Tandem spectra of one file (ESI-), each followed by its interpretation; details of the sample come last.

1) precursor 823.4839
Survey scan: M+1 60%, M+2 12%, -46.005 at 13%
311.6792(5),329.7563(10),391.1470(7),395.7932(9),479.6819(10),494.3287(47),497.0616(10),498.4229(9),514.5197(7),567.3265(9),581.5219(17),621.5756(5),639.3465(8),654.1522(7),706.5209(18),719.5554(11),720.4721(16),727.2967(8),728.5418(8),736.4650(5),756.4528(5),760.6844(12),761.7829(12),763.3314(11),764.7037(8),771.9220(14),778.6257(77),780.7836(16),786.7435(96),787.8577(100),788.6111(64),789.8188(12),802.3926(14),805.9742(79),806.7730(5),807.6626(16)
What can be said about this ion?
Tentative composition C44H71O14-. Some main peaks are unassigned, so the spectrum may be mixed. Elutes at 5886 s. Collision energy 35.

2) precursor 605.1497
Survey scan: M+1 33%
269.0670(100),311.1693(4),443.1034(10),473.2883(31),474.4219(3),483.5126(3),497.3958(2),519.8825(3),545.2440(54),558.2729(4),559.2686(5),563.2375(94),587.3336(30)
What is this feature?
Tentative composition C28H29O15-. A better scan would help confirm this. Some main peaks are unassigned, so the spectrum may be mixed. Elutes at 5889 s. Collision energy 35.

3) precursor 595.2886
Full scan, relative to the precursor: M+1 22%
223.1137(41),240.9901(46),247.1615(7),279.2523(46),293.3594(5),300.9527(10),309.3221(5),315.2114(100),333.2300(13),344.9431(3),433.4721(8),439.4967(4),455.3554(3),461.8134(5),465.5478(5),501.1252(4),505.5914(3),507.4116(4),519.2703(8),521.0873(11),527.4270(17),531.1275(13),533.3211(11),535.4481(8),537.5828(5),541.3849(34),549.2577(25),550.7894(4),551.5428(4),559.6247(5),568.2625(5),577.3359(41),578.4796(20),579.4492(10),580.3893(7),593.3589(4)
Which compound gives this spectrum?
Tentative composition C27H48O12P-. A better scan would help confirm this. Some main peaks are unassigned, so the spectrum may be mixed. Elutes at 5892 s. Collision energy 35.

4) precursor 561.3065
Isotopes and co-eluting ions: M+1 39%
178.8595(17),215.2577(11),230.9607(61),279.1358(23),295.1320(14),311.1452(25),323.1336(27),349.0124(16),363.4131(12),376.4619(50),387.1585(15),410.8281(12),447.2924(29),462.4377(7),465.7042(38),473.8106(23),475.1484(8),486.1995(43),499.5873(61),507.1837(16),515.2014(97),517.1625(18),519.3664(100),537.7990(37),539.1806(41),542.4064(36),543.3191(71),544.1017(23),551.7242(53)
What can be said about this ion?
Tentative composition C31H45O9-. Some main peaks are unassigned, so the spectrum may be mixed. Elutes at 5916 s. Collision energy 35.

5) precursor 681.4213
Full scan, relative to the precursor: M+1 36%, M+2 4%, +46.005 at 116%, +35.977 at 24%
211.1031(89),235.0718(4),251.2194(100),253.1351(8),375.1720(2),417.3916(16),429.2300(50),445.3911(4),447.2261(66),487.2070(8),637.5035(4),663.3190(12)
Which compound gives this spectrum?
Tentative composition C37H61O11-. A better scan would help confirm this. Some main peaks are unassigned, so the spectrum may be mixed. Elutes at 5928 s. Collision energy 35.

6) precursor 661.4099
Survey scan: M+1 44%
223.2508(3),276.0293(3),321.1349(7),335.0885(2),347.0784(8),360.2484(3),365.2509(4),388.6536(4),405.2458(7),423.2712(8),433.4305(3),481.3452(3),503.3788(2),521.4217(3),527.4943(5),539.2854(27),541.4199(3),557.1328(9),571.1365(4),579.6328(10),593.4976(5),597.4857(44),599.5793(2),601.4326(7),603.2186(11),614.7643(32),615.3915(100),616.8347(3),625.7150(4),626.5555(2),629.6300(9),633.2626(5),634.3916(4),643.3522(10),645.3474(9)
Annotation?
Tentative composition C41H57O7-. A better scan would help confirm this. Some main peaks are unassigned, so the spectrum may be mixed. Elutes at 5943 s. Collision energy 35.

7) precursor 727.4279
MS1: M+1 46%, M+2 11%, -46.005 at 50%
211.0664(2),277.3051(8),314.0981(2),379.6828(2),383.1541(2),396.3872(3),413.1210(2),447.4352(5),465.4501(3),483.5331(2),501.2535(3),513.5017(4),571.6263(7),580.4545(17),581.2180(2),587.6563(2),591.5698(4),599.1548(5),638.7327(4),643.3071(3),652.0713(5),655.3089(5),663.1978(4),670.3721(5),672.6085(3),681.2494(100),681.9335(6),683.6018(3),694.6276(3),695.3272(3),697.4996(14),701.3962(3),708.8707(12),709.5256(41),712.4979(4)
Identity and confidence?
Tentative composition C38H63O13-. This ion alone may not settle the call. Some main peaks are unassigned, so the spectrum may be mixed. Elutes at 5948 s. Collision energy 35.

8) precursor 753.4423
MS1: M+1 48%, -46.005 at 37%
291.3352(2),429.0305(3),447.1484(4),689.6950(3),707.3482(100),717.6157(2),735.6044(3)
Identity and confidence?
Tentative composition C40H65O13-. A better scan would help confirm this. Some main peaks are unassigned, so the spectrum may be mixed. Elutes at 6030 s. Collision energy 35.

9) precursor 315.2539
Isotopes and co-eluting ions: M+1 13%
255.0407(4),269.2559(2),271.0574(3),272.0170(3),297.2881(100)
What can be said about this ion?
Tentative composition C18H35O4-. Some main peaks are unassigned, so the spectrum may be mixed. Elutes at 6066 s. Collision energy 35.

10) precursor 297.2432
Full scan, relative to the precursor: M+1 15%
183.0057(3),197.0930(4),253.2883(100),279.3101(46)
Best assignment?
Tentative composition C18H33O3-. Some main peaks are unassigned, so the spectrum may be mixed. Elutes at 6080 s. Collision energy 35.

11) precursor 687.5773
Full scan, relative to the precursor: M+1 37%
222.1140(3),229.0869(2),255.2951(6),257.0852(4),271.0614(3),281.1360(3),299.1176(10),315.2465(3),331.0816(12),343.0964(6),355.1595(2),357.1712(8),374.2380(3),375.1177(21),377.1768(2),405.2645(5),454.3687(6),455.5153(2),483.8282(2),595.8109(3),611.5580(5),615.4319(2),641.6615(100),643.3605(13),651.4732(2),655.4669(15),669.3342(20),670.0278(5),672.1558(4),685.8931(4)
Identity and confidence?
Tentative composition C40H79O8-. Some main peaks are unassigned, so the spectrum may be mixed. Elutes at 6082 s. Collision energy 35.

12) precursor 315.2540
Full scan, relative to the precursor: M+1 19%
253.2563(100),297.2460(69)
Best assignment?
Tentative composition C18H35O4-. A better scan would help confirm this. Some main peaks are unassigned, so the spectrum may be mixed. Elutes at 6090 s. Collision energy 35.

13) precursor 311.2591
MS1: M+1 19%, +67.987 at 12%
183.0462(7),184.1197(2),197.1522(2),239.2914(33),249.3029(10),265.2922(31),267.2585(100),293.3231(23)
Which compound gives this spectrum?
Tentative composition C19H35O3-. Some main peaks are unassigned, so the spectrum may be mixed. Elutes at 6094 s. Collision energy 35.

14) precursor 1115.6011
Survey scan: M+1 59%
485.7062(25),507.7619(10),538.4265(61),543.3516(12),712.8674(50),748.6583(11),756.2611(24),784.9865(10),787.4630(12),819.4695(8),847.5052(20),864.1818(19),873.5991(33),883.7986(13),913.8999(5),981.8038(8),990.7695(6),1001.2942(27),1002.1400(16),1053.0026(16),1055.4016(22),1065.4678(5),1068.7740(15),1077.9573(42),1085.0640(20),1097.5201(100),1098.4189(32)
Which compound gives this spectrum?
Tentative composition C56H91O22-. Some main peaks are unassigned, so the spectrum may be mixed. Elutes at 6106 s. Collision energy 35.

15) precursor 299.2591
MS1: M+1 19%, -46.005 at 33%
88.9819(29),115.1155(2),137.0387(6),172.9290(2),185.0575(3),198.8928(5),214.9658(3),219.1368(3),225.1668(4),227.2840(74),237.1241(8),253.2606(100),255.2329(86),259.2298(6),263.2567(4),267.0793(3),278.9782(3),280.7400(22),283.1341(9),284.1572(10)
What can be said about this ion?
Tentative composition C18H35O3-. Some main peaks are unassigned, so the spectrum may be mixed. Elutes at 6109 s. Collision energy 35.

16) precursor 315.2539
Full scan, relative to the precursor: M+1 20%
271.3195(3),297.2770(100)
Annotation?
Tentative composition C18H35O4-. Some main peaks are unassigned, so the spectrum may be mixed. Elutes at 6123 s. Collision energy 35.

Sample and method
Listed for the study as a whole: Petroselinum crispum, blank sample
Acquired on: LTQ-FT (Thermo Fisher Scientific)
Run details: treatment: cultivation shelf grown, 15N labeled; cultivar: Paramount; organism: Petroselinum crispum; tissue: shoot
Data set: LC-MS analysis of parsley
